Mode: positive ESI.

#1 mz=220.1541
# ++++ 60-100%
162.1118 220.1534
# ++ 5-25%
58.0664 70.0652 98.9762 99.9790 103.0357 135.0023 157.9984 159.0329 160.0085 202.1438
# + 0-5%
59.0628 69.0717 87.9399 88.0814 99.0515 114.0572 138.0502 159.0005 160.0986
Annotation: Ion C10H22NO4+, likely [M+H]+ of C10H21NO4; structure open. Estimated probability 0.79. RT 22 s.
Fragment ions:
70.0652 = C4H8N+
162.1118 = C7H16NO3+ (loss of C3H6O)
202.1438 = C10H20NO3+ (loss of H2O)
220.1534 = C10H22NO4+ (precursor)

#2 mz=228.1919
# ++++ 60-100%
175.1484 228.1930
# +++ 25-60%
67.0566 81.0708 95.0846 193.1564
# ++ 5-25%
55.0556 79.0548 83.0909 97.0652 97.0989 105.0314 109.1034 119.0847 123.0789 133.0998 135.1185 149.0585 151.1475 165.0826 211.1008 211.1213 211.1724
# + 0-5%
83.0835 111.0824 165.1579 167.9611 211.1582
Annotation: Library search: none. Formula: undetermined. RT 72 s.

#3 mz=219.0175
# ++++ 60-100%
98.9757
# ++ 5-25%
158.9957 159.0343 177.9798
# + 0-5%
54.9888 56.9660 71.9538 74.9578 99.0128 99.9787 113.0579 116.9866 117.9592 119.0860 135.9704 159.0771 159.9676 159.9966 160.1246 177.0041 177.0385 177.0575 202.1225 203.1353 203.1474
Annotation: Reads as metal adduct ion. Estimated probability 0.66. RT 98 s.

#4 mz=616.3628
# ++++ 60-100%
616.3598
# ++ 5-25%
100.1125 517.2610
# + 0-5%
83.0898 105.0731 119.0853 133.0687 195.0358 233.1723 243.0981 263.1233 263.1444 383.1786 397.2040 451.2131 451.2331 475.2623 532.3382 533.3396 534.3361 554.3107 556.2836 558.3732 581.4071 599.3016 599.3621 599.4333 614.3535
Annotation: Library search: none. Formula: undetermined. Low-mass fragments fit 119.0853 C9H11+, 100.1125 C6H14N+. RT 121 s.

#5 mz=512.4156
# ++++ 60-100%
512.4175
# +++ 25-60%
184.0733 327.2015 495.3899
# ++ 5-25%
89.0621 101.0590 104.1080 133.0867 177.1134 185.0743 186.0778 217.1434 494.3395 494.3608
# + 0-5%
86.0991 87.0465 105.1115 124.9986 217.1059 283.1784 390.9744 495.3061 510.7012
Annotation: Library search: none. Formula: undetermined. Precursor loses NH3 to 495.3899. Low-mass fragments fit 133.0867 C6H13O3+. Commonly read as 133.0867 (polyethylene glycol unit), though other structures fit. RT 138 s.

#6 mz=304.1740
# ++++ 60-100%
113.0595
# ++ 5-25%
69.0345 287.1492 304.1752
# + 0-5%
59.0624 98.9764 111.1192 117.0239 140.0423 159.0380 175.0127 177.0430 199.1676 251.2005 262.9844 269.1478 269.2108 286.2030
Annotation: Tentatively C=C(C)C(=O)OCCOCCOCCOC(=O)C(=C)C or a related isomer (C14H22O6, [M+NH4]+). Estimated probability 0.52. RT 246 s.
Fragment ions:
69.0345 = C4H5O+
113.0595 = C6H9O2+
287.1492 = C14H23O6+ (loss of NH3)
304.1752 = C14H26NO6+ (precursor)
Structure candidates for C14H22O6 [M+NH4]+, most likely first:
C=C(C)C(=O)OCCOCCOCCOC(=O)C(=C)C (47%)
something else (53%)

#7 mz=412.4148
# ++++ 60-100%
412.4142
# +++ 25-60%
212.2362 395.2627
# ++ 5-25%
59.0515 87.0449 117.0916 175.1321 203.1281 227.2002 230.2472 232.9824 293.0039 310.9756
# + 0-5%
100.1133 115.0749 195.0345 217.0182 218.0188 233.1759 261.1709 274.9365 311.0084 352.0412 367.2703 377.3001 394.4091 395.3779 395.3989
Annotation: Best ion formula, uncertain: C26H54NO2+. RT 355 s.

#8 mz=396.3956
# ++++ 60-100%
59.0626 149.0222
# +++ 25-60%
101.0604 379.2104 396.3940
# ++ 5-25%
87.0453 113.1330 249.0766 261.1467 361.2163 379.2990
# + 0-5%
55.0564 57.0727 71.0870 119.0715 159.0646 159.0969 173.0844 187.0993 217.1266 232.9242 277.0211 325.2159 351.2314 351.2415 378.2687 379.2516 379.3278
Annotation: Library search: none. Formula: undetermined. Low-mass fragments fit 113.1330 C8H17+, 101.0604 C5H9O2+. RT 394 s.

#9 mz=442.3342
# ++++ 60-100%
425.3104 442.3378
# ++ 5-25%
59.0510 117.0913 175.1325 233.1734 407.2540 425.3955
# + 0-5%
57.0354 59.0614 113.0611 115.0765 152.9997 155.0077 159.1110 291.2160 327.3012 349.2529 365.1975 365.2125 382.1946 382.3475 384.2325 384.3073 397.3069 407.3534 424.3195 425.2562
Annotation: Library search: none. Ranked ion formulas (unconfirmed): C25H48NO3S+ (45% of fragment height). Assuming C25H48NO3S+: peaks explained: 425.3104 C25H45O3S+, 175.1325 C9H19O3+, 117.0913 C6H13O2+. RT 399 s.

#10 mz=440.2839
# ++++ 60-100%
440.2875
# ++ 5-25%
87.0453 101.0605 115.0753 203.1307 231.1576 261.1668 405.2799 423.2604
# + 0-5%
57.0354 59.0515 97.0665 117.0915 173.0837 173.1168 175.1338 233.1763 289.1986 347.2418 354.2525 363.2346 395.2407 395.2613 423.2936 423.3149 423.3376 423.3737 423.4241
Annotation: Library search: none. Formula: undetermined. Precursor loses CH3NO to 395.2613. Low-mass fragments fit 117.0915 C6H13O2+, 101.0605 C5H9O2+. RT 453 s.

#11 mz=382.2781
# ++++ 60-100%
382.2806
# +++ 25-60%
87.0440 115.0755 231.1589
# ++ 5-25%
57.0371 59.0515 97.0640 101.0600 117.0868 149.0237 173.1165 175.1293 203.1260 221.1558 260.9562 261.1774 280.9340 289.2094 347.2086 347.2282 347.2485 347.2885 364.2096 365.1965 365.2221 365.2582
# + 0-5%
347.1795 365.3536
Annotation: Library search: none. Ranked ion formulas (unconfirmed): C18H40NO7+ (40% of fragment height). Low-mass fragments fit 101.0600 C5H9O2+, 87.0440 C4H7O2+. RT 474 s.

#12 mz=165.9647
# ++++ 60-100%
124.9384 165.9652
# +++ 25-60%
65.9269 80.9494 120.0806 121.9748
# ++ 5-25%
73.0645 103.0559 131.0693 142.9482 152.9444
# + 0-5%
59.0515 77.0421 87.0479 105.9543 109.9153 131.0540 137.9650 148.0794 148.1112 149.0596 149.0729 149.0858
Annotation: Reads as inorganic or metal-containing ion. Estimated probability 0.80. RT 481 s.

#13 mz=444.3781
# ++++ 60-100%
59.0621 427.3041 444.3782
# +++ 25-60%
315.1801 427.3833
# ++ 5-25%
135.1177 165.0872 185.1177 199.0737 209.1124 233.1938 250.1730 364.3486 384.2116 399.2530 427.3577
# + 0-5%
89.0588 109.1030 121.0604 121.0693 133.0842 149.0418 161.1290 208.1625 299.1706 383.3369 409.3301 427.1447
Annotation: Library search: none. Formula: undetermined. Low-mass fragments fit 135.1177 C10H15+, 89.0588 C4H9O2+. RT 488 s.

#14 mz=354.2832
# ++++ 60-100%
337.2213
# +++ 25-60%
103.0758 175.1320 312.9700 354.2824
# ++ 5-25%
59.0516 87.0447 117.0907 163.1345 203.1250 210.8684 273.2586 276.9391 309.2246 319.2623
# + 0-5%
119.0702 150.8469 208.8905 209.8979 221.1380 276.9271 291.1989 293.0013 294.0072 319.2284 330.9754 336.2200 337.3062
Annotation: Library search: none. Formula: undetermined. Precursor loses C2H7N to 309.2246. Low-mass fragments fit 103.0758 C5H11O2+, 87.0447 C4H7O2+. RT 515 s.

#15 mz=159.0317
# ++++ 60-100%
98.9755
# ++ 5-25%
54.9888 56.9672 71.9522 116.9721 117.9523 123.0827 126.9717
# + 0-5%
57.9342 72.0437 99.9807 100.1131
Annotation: Reads as inorganic or metal-containing ion. Estimated probability 0.80. RT 570 s.

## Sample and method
Source: Homo sapiens
Method: positive mode
Run type: standard
Material: lipid standards
Dataset: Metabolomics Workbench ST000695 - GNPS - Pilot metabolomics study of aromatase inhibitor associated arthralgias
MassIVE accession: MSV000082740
